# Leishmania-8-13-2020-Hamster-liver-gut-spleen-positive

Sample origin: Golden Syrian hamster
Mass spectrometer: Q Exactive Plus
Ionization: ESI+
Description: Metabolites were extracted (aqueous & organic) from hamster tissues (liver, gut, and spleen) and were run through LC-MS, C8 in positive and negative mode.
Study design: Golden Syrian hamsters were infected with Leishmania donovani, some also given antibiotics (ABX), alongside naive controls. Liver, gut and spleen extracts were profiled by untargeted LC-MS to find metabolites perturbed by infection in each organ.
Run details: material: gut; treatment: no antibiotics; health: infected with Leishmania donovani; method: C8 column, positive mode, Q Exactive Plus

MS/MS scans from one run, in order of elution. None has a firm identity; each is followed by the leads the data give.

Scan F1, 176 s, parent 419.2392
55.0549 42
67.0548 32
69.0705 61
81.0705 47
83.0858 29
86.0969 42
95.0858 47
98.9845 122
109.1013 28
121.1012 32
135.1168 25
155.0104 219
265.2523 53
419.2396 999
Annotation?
Small ions: 135.1168 C10H15+, 121.1012 C9H13+, 109.1013 C8H13+, 95.0858 C7H11+, 86.0969 C5H12N+, 83.0858 C6H11+, 81.0705 C6H9+, 69.0705 C5H9+, 67.0548 C5H7+, 55.0549 C4H7+. Formula: undetermined. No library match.

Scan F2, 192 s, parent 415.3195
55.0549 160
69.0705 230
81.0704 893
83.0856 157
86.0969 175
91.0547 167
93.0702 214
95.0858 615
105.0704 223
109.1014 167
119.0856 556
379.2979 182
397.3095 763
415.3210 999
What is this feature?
Small ions: 119.0856 C9H11+, 109.1014 C8H13+, 105.0704 C8H9+, 95.0858 C7H11+, 93.0702 C7H9+, 91.0547 C7H7+, 86.0969 C5H12N+, 83.0856 C6H11+, 81.0704 C6H9+, 69.0705 C5H9+, 55.0549 C4H7+. Formula: undetermined. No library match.

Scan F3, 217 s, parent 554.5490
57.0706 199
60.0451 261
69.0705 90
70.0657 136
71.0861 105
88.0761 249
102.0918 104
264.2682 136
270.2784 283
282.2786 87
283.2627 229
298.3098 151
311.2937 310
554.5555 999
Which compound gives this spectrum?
Small ions: 102.0918 C5H12NO+, 88.0761 C4H10NO+, 71.0861 C5H11+, 70.0657 C4H8N+, 69.0705 C5H9+, 60.0451 C2H6NO+, 57.0706 C4H9+. Formula: undetermined. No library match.
